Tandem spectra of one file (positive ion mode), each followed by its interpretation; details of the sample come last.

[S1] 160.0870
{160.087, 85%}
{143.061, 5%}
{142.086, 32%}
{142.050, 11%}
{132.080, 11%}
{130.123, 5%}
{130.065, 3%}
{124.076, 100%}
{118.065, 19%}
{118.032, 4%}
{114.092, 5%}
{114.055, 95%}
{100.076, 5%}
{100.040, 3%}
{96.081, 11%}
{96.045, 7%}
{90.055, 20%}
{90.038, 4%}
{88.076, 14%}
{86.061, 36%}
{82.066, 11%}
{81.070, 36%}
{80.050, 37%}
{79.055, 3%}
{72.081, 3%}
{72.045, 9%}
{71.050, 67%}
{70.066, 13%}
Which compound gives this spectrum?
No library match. No confident formula. Low-mass fragments fit 118.065 C8H8N+, 82.066 C5H8N+, 81.070 C6H9+, 80.050 C5H6N+. Observed at 283 s.

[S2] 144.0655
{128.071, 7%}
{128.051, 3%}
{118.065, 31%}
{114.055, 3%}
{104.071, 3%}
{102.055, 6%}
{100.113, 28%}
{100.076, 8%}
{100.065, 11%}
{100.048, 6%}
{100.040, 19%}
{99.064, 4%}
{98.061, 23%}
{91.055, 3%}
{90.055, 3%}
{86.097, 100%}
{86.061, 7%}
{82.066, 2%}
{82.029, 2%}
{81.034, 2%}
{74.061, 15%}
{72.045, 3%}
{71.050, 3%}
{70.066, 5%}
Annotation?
The ion is C6H10NO3+. Much of the strong signal is not assigned to this ion. Observed at 284 s.

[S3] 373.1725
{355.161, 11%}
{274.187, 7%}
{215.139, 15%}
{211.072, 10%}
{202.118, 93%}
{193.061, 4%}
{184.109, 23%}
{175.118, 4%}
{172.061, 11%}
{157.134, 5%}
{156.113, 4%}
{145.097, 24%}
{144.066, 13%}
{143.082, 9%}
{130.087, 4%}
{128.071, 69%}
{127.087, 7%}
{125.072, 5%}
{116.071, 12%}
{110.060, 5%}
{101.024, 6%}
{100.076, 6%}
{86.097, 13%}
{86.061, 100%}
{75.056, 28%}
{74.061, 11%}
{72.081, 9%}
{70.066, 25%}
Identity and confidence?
Best ion formula, uncertain: C15H25N4O7+. Observed at 285 s.
Peak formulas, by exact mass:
- 355.161 C15H23N4O6+ loss of H2O
- 215.139 C10H19N2O3+ loss of C5H6N2O4
- 211.072 C9H11N2O4+ loss of C6H14N2O3
- 202.118 C8H16N3O3+ loss of C7H9NO4
- 193.061 C9H9N2O3+ loss of C6H16N2O4
- 184.109 C8H14N3O2+ loss of C7H11NO5
- 172.061 C7H10NO4+
- 157.134 C8H17N2O+
- 145.097 C6H13N2O2+
- 144.066 C6H10NO3+
- 143.082 C6H11N2O2+
- 130.087 C6H12NO2+
- 128.071 C6H10NO2+
- 127.087 C6H11N2O+
- 125.072 C6H9N2O+
- 116.071 C5H10NO2+
- 110.060 C6H8NO+
- 101.024 C4H5O3+
- 100.076 C5H10NO+
- 86.097 C5H12N+
- 86.061 C4H8NO+
- 75.056 C2H7N2O+
- 74.061 C3H8NO+
- 72.081 C4H10N+
- 70.066 C4H8N+

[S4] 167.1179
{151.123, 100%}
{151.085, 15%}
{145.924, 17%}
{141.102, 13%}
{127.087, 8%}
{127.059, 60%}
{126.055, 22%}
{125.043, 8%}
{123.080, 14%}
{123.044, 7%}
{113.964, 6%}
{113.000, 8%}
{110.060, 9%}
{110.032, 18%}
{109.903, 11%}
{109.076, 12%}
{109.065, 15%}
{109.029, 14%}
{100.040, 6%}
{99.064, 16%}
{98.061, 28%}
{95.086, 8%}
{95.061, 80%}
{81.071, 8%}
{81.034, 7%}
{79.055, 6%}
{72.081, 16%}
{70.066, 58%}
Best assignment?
Best ion formula, uncertain: C9H15N2O+. Observed at 285 s.

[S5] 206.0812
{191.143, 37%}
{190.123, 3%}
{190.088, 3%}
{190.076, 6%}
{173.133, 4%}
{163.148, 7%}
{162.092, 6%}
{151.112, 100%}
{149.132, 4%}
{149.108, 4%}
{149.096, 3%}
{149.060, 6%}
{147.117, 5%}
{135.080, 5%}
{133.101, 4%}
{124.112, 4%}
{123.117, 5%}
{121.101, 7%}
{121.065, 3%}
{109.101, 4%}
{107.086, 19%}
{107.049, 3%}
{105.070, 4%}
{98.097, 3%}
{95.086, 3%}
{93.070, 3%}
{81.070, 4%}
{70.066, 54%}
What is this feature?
The ion is C11H12NO3+. This scan alone may not settle the call. Much of the strong signal is not assigned to this ion. Observed at 286 s.

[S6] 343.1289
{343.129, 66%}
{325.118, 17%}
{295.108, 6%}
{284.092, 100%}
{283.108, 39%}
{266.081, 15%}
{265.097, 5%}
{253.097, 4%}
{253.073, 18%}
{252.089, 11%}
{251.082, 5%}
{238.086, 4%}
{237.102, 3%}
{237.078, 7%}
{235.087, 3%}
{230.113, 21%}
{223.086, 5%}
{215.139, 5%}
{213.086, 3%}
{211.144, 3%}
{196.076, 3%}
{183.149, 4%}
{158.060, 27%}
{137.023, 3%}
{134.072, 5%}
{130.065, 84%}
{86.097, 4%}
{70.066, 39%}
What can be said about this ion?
Best ion formula, uncertain: C18H19N2O5+. Observed at 286 s.
Peak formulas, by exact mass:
- 343.129 precursor
- 325.118 C18H17N2O4+ loss of H2O
- 295.108 C17H15N2O3+ loss of CH4O2
- 284.092 C16H14NO4+ loss of C2H5NO
- 283.108 C16H15N2O3+ loss of C2H4O2
- 266.081 C16H12NO3+ loss of C2H7NO2
- 265.097 C16H13N2O2+ loss of C2H6O3
- 253.097 C15H13N2O2+ loss of C3H6O3
- 253.073 C15H11NO3+•
- 252.089 C15H12N2O2+•
- 251.082 C15H11N2O2+ loss of C3H8O3
- 223.086 C14H11N2O+ loss of C4H8O4
- 158.060 C10H8NO+ loss of C8H11NO4
- 130.065 C9H8N+
- 86.097 C5H12N+
- 70.066 C4H8N+

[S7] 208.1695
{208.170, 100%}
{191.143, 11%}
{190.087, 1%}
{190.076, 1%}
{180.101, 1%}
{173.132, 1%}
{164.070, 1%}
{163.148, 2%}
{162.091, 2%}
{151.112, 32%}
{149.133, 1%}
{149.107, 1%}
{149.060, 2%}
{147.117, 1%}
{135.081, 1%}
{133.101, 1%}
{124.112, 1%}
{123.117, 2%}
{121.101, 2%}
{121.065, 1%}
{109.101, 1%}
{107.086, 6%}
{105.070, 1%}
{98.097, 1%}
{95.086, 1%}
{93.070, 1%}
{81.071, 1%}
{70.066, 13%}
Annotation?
Ion C13H22NO+, likely [M+H]+ of C13H21NO; structure open. Observed at 289 s.
Peak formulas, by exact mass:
- 208.170 precursor
- 191.143 C13H19O+ loss of NH3
- 163.148 C12H19+ loss of CH3NO
- 151.112 C10H15O+ loss of C3H7N
- 147.117 C11H15+ loss of C2H7NO
- 135.081 C9H11O+ loss of C4H11N
- 123.117 C9H15+ loss of C4H7NO
- 121.101 C9H13+ loss of C4H9NO
- 107.086 C8H11+ loss of C5H11NO
- 81.071 C6H9+ loss of C7H13NO
- 70.066 C4H8N+ loss of C9H14O

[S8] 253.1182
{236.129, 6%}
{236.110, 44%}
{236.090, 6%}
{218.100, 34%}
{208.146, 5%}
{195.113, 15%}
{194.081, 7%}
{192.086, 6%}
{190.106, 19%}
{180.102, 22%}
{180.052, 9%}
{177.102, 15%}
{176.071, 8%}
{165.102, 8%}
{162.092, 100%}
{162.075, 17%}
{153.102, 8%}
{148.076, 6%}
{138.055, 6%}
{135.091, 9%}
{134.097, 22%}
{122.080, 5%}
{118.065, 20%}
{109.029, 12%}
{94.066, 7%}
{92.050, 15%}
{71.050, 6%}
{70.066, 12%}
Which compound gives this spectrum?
Ion C12H17N2O4+, likely [M+H]+ of C12H16N2O4; structure open. Observed at 290 s.
Peak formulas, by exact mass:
- 195.113 C10H15N2O2+ loss of C2H2O2
- 194.081 C10H12NO3+ loss of C2H5NO
- 180.102 C10H14NO2+ loss of C2H3NO2
- 177.102 C10H13N2O+ loss of C2H4O3
- 176.071 C10H10NO2+ loss of C2H7NO2
- 165.102 C9H13N2O+ loss of C3H4O3
- 162.092 C10H12NO+ loss of C2H5NO3
- 153.102 C8H13N2O+ loss of C4H4O3
- 148.076 C9H10NO+ loss of C3H7NO3
- 138.055 C7H8NO2+ loss of C5H9NO2
- 135.091 C8H11N2+ loss of C4H6O4
- 134.097 C9H12N+ loss of C3H5NO4
- 118.065 C8H8N+ loss of C4H9NO4
- 109.029 C6H5O2+ loss of C6H12N2O2
- 94.066 C6H8N+ loss of C6H9NO4
- 92.050 C6H6N+ loss of C6H11NO4
- 71.050 C4H7O+ loss of C8H10N2O3
- 70.066 C4H8N+ loss of C8H9NO4

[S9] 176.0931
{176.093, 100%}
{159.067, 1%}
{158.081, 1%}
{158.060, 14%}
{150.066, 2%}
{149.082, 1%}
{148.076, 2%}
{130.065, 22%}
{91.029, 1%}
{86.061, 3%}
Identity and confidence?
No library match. No confident formula. Low-mass fragments fit 149.082 C7H9N4+, 130.065 C9H8N+, 86.061 C4H8NO+. Commonly read as 130.065 (indole methylene), though other structures fit. Observed at 291 s.

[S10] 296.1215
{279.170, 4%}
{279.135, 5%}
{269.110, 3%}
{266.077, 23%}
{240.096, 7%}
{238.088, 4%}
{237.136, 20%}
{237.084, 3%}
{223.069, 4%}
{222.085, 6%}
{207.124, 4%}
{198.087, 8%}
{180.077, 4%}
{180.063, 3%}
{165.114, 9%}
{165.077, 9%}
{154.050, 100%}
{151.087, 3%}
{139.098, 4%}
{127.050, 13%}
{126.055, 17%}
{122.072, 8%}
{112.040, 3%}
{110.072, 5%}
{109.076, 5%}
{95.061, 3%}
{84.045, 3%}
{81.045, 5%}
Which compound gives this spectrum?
Ion C11H19N3NaO5+, likely [M+Na]+ of C11H19N3O5; structure open. This scan alone may not settle the call. Observed at 292 s.
Peak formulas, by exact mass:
- 240.096 C8H15N3NaO4+ loss of C3H4O
- 222.085 C8H13N3NaO3+ loss of C3H6O2
- 198.087 C8H12N3O3+ loss of C3H7NaO2
- 180.077 C8H10N3O2+ loss of C3H9NaO3
- 154.050 C7H8NO3+ loss of C4H11N2NaO2
- 127.050 C5H7N2O2+ loss of C6H12NNaO3
- 126.055 C6H8NO2+ loss of C5H11N2NaO3
- 122.072 C6H8N3+ loss of C5H11NaO5
- 110.072 C5H8N3+ loss of C6H11NaO5
- 109.076 C6H9N2+ loss of C5H10NNaO5
- 81.045 C4H5N2+

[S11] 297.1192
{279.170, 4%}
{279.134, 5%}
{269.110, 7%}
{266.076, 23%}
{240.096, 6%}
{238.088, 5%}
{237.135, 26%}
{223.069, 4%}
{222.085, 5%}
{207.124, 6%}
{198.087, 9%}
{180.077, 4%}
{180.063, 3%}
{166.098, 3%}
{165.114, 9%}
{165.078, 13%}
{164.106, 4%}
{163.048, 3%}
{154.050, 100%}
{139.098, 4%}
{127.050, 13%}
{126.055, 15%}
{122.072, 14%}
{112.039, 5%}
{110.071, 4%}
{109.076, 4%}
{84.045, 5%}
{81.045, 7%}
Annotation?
Best ion formula, uncertain: C12H17N4O5+. This ion alone may not settle the call. Observed at 293 s.
Peak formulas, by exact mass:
- 207.124 C10H15N4O+ loss of C2H2O4
- 198.087 C8H12N3O3+ loss of C4H5NO2
- 165.114 C8H13N4+ loss of C4H4O5
- 165.078 C7H9N4O+ loss of C5H8O4
- 154.050 C7H8NO3+ loss of C5H9N3O2
- 139.098 C6H11N4+ loss of C6H6O5
- 127.050 C5H7N2O2+ loss of C7H10N2O3
- 126.055 C6H8NO2+ loss of C6H9N3O3
- 122.072 C6H8N3+ loss of C6H9NO5
- 112.039 C5H6NO2+ loss of C7H11N3O3
- 110.071 C5H8N3+ loss of C7H9NO5
- 109.076 C6H9N2+ loss of C6H8N2O5
- 84.045 C4H6NO+
- 81.045 C4H5N2+

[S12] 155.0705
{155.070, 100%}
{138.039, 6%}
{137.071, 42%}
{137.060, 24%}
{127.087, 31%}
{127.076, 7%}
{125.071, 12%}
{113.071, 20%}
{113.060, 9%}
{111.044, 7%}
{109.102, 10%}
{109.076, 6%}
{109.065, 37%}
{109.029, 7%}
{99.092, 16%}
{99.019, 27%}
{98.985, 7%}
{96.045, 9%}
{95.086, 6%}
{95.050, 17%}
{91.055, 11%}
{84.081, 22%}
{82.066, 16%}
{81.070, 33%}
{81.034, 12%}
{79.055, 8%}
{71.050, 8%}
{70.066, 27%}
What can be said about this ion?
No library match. No confident formula. Precursor loses H2O to 137.060, CH2O2 to 109.065, C2H4O2 to 95.050, C2H2O3 to 81.070. Low-mass fragments fit 127.076 C7H11O2+, 125.071 C6H9N2O+, 113.071 C5H9N2O+, 113.060 C6H9O2+, 111.044 C6H7O2+, 109.076 C6H9N2+, 109.065 C7H9O+, 109.029 C6H5O2+, 99.019 C3H3N2O2+, 96.045 C5H6NO+, 95.086 C7H11+, 95.050 C6H7O+, 91.055 C7H7+, 82.066 C5H8N+, 81.070 C6H9+. Commonly read as 91.055 (benzyl or tropylium), though other structures fit. Observed at 294 s.

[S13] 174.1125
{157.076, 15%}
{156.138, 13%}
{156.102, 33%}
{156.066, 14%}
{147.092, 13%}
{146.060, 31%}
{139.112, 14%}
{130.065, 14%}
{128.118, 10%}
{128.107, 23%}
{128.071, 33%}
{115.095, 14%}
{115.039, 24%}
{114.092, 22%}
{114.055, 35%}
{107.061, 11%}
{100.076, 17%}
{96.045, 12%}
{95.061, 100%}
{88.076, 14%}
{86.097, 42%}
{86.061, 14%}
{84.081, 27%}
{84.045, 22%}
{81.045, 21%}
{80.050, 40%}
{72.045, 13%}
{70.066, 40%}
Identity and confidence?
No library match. No confident formula. Precursor loses H2O to 156.102, CH2O2 to 128.107, C2H6O to 128.071, C3H9N to 115.039. Low-mass fragments fit 156.102 C8H14NO2+, 128.118 C6H14N3+, 128.107 C7H14NO+, 128.071 C6H10NO2+, 115.039 C5H7O3+, 114.092 C6H12NO+, 114.055 C5H8NO2+, 100.076 C5H10NO+, 95.061 C5H7N2+, 88.076 C4H10NO+, 86.097 C5H12N+, 86.061 C4H8NO+, 84.045 C4H6NO+. Commonly read as 86.097 (leucine or isoleucine immonium), 84.045 (glutamate or glutamine fragment), though other structures fit. Observed at 295 s.

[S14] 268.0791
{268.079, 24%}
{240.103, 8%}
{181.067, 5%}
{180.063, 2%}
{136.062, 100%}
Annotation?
Best ion formula, uncertain: C10H15NNaO6+. This ion alone may not settle the call. Observed at 295 s.

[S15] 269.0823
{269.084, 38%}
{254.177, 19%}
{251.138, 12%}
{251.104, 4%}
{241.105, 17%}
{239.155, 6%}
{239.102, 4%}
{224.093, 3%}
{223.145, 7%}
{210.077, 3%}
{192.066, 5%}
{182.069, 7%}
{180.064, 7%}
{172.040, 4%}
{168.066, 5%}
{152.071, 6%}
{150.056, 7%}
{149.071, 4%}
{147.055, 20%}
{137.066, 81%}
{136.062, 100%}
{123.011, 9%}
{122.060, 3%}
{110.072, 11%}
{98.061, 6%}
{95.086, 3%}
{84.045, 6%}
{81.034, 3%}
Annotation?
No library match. No confident formula. Low-mass fragments fit 152.071 C8H10NO2+, 136.062 C5H6N5+, 110.072 C5H8N3+. Commonly read as 136.062 (protonated adenine), though other structures fit. Observed at 296 s.

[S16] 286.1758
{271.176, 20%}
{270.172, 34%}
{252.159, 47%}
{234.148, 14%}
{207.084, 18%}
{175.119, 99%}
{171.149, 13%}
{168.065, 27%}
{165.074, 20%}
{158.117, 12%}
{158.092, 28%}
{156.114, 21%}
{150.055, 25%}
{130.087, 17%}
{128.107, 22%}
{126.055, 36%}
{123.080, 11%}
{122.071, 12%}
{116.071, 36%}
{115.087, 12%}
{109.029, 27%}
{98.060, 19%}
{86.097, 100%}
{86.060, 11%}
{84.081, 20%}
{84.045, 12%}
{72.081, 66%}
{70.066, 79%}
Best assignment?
Best ion formula, uncertain: C13H24N3O4+. Observed at 296 s.
Peak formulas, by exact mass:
- 171.149 C9H19N2O+ loss of C4H5NO3
- 168.065 C8H10NO3+ loss of C5H14N2O
- 158.117 C8H16NO2+ loss of C5H8N2O2
- 158.092 C6H12N3O2+ loss of C7H12O2
- 156.114 C7H14N3O+ loss of C6H10O3
- 150.055 C8H8NO2+ loss of C5H16N2O2
- 130.087 C6H12NO2+ loss of C7H12N2O2
- 128.107 C7H14NO+ loss of C6H10N2O3
- 126.055 C6H8NO2+ loss of C7H16N2O2
- 123.080 C8H11O+ loss of C5H13N3O3
- 122.071 C6H8N3+ loss of C7H16O4
- 116.071 C5H10NO2+ loss of C8H14N2O2
- 115.087 C5H11N2O+ loss of C8H13NO3
- 109.029 C6H5O2+ loss of C7H19N3O2
- 98.060 C5H8NO+ loss of C8H16N2O3
- 86.097 C5H12N+
- 86.060 C4H8NO+
- 84.081 C5H10N+
- 84.045 C4H6NO+
- 72.081 C4H10N+
- 70.066 C4H8N+

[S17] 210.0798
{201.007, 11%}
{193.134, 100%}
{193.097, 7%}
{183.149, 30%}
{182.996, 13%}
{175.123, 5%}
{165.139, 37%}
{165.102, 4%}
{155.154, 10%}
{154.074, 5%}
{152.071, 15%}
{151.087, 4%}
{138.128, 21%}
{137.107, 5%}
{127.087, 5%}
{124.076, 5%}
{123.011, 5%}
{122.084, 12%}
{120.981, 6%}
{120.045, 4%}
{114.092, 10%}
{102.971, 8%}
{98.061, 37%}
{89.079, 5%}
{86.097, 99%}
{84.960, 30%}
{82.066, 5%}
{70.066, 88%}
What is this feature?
Best ion formula, uncertain: C7H16NO4S+. Much of the strong signal is not assigned to this ion. Observed at 298 s.

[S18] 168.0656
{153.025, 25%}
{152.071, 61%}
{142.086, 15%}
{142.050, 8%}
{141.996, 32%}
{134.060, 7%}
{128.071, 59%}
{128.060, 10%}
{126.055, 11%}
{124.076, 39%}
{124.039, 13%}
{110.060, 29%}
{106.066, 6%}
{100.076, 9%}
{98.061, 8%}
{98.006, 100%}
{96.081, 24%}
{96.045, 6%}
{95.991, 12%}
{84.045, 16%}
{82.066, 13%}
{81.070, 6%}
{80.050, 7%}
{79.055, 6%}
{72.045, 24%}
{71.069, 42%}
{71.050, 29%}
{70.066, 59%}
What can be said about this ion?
The ion is C8H10NO3+. Observed at 299 s.
Peak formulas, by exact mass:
- 142.050 C6H8NO3+ loss of C2H2
- 126.055 C6H8NO2+ loss of C2H2O
- 124.076 C7H10NO+ loss of CO2
- 124.039 C6H6NO2+ loss of C2H4O
- 110.060 C6H8NO+ loss of C2H2O2
- 106.066 C7H8N+ loss of CH2O3
- 98.061 C5H8NO+ loss of C3H2O2
- 96.081 C6H10N+ loss of C2O3
- 96.045 C5H6NO+ loss of C3H4O2
- 84.045 C4H6NO+ loss of C4H4O2
- 82.066 C5H8N+ loss of C3H2O3
- 81.070 C6H9+ loss of C2HNO3
- 80.050 C5H6N+ loss of C3H4O3
- 79.055 C6H7+ loss of C2H3NO3
- 72.045 C3H6NO+ loss of C5H4O2
- 71.050 C4H7O+ loss of C4H3NO2
- 70.066 C4H8N+ loss of C4H2O3

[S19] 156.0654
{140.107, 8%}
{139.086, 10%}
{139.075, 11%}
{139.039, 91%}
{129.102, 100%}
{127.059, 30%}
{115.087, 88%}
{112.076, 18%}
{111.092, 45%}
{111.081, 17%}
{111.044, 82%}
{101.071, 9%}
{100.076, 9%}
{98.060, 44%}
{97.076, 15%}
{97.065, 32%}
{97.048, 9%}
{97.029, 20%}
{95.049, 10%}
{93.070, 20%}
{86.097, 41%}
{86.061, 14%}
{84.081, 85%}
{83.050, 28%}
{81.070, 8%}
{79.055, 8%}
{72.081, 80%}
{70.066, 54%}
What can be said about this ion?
The ion is C7H10NO3+. Observed at 302 s.
Peak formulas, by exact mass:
- 139.039 C7H7O3+ loss of NH3
- 112.076 C6H10NO+ loss of CO2
- 111.044 C6H7O2+ loss of CH3NO
- 100.076 C5H10NO+ loss of C2O2
- 98.060 C5H8NO+ loss of C2H2O2
- 97.065 C6H9O+ loss of CHNO2
- 97.029 C5H5O2+ loss of C2H5NO
- 95.049 C6H7O+ loss of CH3NO2
- 86.061 C4H8NO+ loss of C3H2O2
- 84.081 C5H10N+ loss of C2O3
- 83.050 C5H7O+ loss of C2H3NO2
- 81.070 C6H9+ loss of CHNO3
- 79.055 C6H7+ loss of CH3NO3
- 72.081 C4H10N+ loss of C3O3
- 70.066 C4H8N+ loss of C3H2O3

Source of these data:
Mass spectrometer: Q Exactive
Preparation in this study: Agar plate cultures extracted with ethyl acetate, dried, redissolved in methanol; Vanquish UHPLC, C18 column, water/acetonitrile with formic acid gradient, Q Exactive Orbitrap, mixed polarity mode.
Medium: modified maltose-yeast extract-malt extract agar
Run type: medium control
Study: Metabolomics of plant pathogen Streptomyces sp. 11-1-2
Accession: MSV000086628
